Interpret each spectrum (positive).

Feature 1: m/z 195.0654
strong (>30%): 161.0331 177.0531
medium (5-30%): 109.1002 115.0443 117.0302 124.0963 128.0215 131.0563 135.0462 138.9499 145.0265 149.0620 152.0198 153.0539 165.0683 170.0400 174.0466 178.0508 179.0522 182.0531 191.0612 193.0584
Ion formula C10H11O4+; adduct and structure open. Some main peaks are unassigned, so the spectrum may be mixed. Eluted at 1.9 min.

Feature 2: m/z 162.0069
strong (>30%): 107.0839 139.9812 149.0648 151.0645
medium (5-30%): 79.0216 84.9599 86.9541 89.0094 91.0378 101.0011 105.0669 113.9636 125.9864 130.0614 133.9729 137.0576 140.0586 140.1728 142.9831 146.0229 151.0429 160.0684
Losses from the precursor: 2 H2O to 125.9864. Eluted at 4.1 min.

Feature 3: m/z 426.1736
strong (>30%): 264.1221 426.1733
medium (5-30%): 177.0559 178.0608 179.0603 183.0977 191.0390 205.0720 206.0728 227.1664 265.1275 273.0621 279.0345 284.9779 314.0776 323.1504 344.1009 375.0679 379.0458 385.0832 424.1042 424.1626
Tentative composition C20H28NO9+. A better scan would help confirm this. Eluted at 1.6 min.
Fragment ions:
  426.1733 C20H28NO9+ (precursor)
  323.1504 C17H23O6+ (C3H5NO3 lost)
  273.0621 C11H13O8+ (C9H15NO lost)
  264.1221 C14H18NO4+ (C6H10O5 lost)
  205.0720 C8H13O6+
  177.0559 C10H9O3+

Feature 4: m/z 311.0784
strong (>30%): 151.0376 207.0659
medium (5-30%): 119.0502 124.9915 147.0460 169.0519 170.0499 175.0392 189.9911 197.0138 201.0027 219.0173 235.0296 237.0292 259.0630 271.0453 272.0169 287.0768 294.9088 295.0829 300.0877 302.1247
Tentative composition C18H12N2NaO2+. Another ion of the same compound would help confirm this. Eluted at 2.5 min.

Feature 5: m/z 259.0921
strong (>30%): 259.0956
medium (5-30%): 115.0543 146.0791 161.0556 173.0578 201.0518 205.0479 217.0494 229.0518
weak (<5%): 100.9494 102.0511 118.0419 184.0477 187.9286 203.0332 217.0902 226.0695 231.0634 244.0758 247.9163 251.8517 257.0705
Fragments with one fitting formula: 115.0543 C9H7+. Eluted at 15.0 min.

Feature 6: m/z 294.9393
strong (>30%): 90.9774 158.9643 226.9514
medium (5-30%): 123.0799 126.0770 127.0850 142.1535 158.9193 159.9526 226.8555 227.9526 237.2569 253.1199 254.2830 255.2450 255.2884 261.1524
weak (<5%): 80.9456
Reads as inorganic or metal-containing ion. Eluted at 13.5 min.

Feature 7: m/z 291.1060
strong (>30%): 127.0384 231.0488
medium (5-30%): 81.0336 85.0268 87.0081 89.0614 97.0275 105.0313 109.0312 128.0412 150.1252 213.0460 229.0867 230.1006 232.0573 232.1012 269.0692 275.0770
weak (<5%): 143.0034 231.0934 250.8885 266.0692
Ion formula C12H19O8+; adduct and structure open. A better scan would help confirm this. Eluted at 1.6 min.
Fragment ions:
  275.0770 C11H15O8+ (CH4 lost)
  231.0488 C9H11O7+ (C3H8O lost)
  127.0384 C6H7O3+ (C6H12O5 lost)
  97.0275 C5H5O2+ (C7H14O6 lost)
  87.0081 C3H3O3+
  81.0336 C5H5O+

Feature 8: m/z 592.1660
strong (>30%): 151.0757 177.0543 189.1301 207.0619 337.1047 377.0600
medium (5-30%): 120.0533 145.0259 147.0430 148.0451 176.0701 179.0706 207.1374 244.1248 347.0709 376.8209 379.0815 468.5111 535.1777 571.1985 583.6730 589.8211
Tentative composition C27H30NO14+. Another ion of the same compound would help confirm this. Eluted at 3.2 min.
Fragment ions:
  379.0815 C21H15O7+
  337.1047 C20H17O5+
  207.1374 C13H19O2+
  179.0706 C10H11O3+
  177.0543 C10H9O3+
  176.0701 C10H10NO2+
  151.0757 C9H11O2+
  147.0430 C9H7O2+

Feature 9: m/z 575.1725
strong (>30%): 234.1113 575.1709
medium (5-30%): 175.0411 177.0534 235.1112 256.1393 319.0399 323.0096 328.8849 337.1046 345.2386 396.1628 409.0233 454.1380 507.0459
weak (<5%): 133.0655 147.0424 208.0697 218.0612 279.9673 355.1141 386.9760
Tentative composition C26H32NaO13+. A better scan would help confirm this. Eluted at 2.3 min.
Fragment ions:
  575.1709 C26H32NaO13+ (precursor)
  319.0399 C13H12NaO8+
  235.1112 C17H15O+
  133.0655 C9H9O+

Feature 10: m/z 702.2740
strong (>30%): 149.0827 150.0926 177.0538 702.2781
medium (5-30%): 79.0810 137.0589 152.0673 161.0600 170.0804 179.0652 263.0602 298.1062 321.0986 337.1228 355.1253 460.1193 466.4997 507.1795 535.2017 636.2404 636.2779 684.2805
Tentative formulas, best first: C35H44NO14+ (score 0.13, explains 87%). Eluted at 2.4 min.

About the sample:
Organism or sample type: Citrus sinensis
MS platform: maXis 4G
Preparation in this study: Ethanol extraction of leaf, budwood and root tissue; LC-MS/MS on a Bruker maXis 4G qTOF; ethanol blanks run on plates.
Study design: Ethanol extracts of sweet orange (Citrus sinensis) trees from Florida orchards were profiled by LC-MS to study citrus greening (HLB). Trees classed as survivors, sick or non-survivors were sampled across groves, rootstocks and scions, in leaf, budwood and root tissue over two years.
Health: Survivor
Strain: Parson Brown scion
Disease rating: 1
Material: Budwood
Extract: ethanol
Setting: orchard grove
Genotype: rootstock Sour Orange
Data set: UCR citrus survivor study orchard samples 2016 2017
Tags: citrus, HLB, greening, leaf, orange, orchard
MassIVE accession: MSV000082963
